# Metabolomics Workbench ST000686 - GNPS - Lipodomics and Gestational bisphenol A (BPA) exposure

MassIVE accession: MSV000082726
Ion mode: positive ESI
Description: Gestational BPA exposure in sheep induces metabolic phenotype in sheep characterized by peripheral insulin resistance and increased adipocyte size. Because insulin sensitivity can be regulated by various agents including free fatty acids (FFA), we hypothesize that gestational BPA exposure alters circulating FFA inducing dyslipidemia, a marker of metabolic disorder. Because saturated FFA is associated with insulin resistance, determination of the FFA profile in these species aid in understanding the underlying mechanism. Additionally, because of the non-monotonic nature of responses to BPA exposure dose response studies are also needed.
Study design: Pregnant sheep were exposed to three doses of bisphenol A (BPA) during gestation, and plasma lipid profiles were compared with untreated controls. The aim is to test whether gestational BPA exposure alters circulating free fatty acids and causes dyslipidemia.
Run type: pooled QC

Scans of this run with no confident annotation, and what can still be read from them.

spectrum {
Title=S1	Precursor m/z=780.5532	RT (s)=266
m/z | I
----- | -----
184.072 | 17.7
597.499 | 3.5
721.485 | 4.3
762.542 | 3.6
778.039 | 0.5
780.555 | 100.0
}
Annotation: Ion C44H79NO8P+, likely [M+H]+ of C44H78NO8P; structure open. Likely class: Glycerophospholipids.
Annotated peaks: m/z 780.555 C44H79NO8P+ precursor; m/z 762.542 C44H77NO7P+ (loss of H2O); m/z 721.485 C41H70O8P+ (loss of C3H9N); m/z 184.072 C5H15NO4P+

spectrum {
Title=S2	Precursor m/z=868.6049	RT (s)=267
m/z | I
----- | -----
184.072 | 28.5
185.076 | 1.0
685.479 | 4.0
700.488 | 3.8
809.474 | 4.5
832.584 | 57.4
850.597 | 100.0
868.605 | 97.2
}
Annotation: Precursor loses H2O to 850.597, 2 H2O to 832.584.

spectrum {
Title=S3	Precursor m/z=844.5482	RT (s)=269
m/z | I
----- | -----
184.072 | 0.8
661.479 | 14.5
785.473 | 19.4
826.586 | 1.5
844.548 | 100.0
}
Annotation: Likely the lipid PC 38:6;O (C46H80NO9P, [M+Na]+).
Annotated peaks: m/z 844.548 C46H80NNaO9P+ precursor; m/z 785.473 C43H71NaO9P+ (loss of C3H9N)

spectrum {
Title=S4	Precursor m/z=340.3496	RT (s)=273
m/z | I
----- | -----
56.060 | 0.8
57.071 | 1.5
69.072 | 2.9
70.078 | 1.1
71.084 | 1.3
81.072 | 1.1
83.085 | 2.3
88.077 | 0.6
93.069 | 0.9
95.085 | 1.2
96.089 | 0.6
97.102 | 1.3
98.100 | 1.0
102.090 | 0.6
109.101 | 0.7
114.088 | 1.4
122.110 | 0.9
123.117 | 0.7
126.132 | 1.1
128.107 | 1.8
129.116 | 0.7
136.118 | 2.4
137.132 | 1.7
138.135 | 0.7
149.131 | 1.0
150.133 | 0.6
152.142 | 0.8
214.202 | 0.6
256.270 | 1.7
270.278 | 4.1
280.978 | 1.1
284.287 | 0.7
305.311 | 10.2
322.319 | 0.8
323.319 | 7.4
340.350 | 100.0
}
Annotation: Composition C22H44NO+; not identified further. The selected precursor is its M+2 isotope peak.

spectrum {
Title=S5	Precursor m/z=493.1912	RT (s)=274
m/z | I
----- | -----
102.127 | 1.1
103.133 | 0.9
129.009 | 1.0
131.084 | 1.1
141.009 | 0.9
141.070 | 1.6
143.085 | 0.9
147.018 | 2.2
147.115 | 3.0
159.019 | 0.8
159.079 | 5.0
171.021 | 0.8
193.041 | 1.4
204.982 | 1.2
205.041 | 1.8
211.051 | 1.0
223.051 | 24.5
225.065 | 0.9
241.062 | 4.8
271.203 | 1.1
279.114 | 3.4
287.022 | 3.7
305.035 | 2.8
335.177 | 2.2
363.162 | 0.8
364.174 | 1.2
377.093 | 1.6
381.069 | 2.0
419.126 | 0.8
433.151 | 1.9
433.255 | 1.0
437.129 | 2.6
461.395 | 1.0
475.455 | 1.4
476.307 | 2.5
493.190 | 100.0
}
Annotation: [M+H]+ of C25H34O6P2; a weak lead is CC(C)(C)c1ccccc1OP1OCC2(CO1)COP(Oc1ccccc1C(C)(C)C)OC2 or something close to it. Likely class: Benzene and substituted derivatives.
Ranked candidates for C25H34O6P2 [M+H]+: 0.28 CC(C)(C)c1ccccc1OP1OCC2(CO1)COP(Oc1ccccc1C(C)(C)C)OC2; 0.09 CC(C)(C)c1ccc(OP2OCC3(COP(Oc4ccccc4)OC3)CO2)c(C(C)(C)C)c1 (in silico); 0.63 something else
Annotated peaks: m/z 493.190 C25H35O6P2+ precursor; m/z 437.129 C21H27O6P2+ (loss of C4H8); m/z 335.177 C19H28O3P+; m/z 305.035 C11H15O6P2+; m/z 287.022 C11H13O5P2+; m/z 271.203 C19H27O+; m/z 211.051 C10H12O3P+; m/z 204.982 C6H7O4P2+; m/z 159.079 C11H11O+; m/z 141.070 C11H9+; m/z 131.084 C10H11+

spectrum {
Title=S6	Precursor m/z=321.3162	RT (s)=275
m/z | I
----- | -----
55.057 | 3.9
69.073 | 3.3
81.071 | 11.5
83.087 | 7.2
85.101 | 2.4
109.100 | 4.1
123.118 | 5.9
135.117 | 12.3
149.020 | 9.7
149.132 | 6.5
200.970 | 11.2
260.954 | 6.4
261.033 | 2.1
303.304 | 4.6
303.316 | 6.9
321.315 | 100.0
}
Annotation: Ion formula probably C22H41O+.
Annotated peaks: m/z 321.315 C22H41O+ precursor; m/z 303.304 C22H39+ (loss of H2O); m/z 149.132 C11H17+; m/z 135.117 C10H15+; m/z 123.118 C9H15+; m/z 109.100 C8H13+; m/z 85.101 C6H13+; m/z 83.087 C6H11+; m/z 81.071 C6H9+

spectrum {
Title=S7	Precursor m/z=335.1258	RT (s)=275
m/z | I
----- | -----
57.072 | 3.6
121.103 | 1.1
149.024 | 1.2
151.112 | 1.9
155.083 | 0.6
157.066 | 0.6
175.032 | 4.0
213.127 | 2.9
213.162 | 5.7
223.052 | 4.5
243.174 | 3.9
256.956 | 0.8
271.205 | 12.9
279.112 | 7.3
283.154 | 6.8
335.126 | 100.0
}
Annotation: Ion formula probably C19H20NaO4+. Another ion of the same compound would help confirm this.

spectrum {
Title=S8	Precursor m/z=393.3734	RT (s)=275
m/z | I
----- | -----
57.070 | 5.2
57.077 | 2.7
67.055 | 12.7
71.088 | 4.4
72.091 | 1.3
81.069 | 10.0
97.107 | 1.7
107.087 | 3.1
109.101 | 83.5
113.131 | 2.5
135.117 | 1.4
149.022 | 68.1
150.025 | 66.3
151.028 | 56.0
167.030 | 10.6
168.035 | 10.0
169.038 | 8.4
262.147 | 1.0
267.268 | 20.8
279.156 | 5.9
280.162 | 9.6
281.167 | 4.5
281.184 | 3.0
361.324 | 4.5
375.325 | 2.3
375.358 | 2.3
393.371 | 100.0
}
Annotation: Composition C26H49O2+; not identified further. Another ion of the same compound would help confirm this.

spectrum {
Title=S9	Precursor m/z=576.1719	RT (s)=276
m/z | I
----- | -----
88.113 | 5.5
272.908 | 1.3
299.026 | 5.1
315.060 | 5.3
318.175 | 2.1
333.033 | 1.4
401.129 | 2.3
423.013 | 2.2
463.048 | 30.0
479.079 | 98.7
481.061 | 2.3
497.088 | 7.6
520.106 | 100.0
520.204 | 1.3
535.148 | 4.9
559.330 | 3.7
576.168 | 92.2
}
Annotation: Tentative formulas, best first: C25H31NNaO13+ (85% of fragment height). Precursor loses C4H8 to 520.106. By mass alone: 88.113 C5H14N+.

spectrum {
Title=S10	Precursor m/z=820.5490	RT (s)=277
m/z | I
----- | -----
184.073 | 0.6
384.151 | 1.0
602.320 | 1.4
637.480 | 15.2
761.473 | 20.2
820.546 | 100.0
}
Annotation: Ion C44H80NNaO9P+, likely [M+Na]+ of C44H80NO9P; structure open. Likely class: Glycerophospholipids.
Annotated peaks: m/z 820.546 C44H80NNaO9P+ precursor; m/z 761.473 C41H71NaO9P+ (loss of C3H9N)

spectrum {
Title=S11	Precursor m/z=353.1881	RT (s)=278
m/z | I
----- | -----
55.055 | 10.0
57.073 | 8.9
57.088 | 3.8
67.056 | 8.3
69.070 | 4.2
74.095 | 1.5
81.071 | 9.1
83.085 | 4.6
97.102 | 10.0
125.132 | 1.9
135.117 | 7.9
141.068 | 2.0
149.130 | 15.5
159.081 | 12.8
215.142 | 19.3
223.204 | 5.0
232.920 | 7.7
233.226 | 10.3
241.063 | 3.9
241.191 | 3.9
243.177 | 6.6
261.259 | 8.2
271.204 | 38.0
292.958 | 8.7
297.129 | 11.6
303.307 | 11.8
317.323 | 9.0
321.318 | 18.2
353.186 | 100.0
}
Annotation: By mass alone: 135.117 C10H15+, 97.102 C7H13+, 83.085 C6H11+, 81.071 C6H9+, 69.070 C5H9+, 55.055 C4H7+.

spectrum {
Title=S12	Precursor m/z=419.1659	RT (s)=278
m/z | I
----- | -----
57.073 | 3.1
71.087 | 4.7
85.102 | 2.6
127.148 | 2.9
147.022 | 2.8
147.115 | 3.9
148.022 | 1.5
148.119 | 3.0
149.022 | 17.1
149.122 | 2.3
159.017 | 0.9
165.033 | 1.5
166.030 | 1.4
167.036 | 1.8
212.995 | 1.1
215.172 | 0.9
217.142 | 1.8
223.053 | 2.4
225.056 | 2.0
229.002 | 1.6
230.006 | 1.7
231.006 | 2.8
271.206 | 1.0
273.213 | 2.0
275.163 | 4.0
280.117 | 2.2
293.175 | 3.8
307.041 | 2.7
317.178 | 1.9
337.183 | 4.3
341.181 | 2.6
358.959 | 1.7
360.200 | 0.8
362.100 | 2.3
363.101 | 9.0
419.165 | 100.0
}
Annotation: Precursor loses C4H8 to 363.101. By mass alone: 127.148 C9H19+, 85.102 C6H13+.

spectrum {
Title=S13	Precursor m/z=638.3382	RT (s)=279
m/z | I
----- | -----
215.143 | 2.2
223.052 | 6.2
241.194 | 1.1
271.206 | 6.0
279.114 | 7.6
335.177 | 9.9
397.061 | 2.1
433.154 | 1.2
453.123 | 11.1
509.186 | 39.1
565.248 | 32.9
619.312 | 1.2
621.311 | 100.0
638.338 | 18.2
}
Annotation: Ion formula probably C33H54NO7P2+.
Ranked candidates for C33H50O7P2 [M+NH4]+: 0.39 CC(C)(C)c1ccc(OP2OCC3(CO2)COP(=O)(Oc2ccc(C(C)(C)C)cc2C(C)(C)C)OC3)c(C(C)(C)C)c1; 0.61 something else
Annotated peaks: m/z 638.338 C33H54NO7P2+ precursor; m/z 621.311 C33H51O7P2+ (loss of NH3); m/z 565.248 C29H43O7P2+ (loss of C4H11N); m/z 509.186 C25H35O7P2+; m/z 453.123 C21H27O7P2+; m/z 271.206 C19H27O+; m/z 223.052 C11H12O3P+

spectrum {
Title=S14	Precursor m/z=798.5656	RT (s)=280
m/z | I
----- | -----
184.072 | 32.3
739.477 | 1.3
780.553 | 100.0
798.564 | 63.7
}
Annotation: Tentatively the lipid PC O-36:5;O2 (C44H80NO9P, [M+H]+).
Annotated peaks: m/z 798.564 C44H81NO9P+ precursor; m/z 780.553 C44H79NO8P+ (loss of H2O); m/z 184.072 C5H15NO4P+

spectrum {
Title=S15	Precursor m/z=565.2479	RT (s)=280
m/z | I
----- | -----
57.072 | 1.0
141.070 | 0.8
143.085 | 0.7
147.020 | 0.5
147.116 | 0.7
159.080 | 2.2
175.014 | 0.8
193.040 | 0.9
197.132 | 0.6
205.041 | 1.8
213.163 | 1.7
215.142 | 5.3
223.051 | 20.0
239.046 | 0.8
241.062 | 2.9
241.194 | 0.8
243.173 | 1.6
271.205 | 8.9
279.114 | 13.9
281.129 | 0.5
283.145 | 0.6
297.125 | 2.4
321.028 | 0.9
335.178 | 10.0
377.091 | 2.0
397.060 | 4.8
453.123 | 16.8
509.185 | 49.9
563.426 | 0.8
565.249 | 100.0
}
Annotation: Ion formula probably C29H43O7P2+.
Annotated peaks: m/z 565.249 C29H43O7P2+ precursor; m/z 509.185 C25H35O7P2+ (loss of C4H8); m/z 453.123 C21H27O7P2+; m/z 397.060 C17H19O7P2+; m/z 377.091 C15H23O7P2+; m/z 271.205 C19H27O+; m/z 241.062 C11H14O4P+; m/z 215.142 C15H19O+; m/z 159.080 C11H11O+

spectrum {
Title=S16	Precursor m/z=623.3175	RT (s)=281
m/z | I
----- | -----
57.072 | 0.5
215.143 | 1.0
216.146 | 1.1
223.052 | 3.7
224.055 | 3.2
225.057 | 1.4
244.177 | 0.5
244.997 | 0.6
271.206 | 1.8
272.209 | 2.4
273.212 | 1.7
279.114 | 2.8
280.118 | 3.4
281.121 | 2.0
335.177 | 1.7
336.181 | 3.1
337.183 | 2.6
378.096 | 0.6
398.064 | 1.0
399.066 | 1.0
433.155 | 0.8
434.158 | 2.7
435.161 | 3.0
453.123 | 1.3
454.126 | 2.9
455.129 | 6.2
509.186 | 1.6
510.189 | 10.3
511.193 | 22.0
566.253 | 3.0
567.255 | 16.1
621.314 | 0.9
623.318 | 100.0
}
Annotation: Ion formula probably C33H51O7P2+. The selected precursor is its M+2 isotope peak.
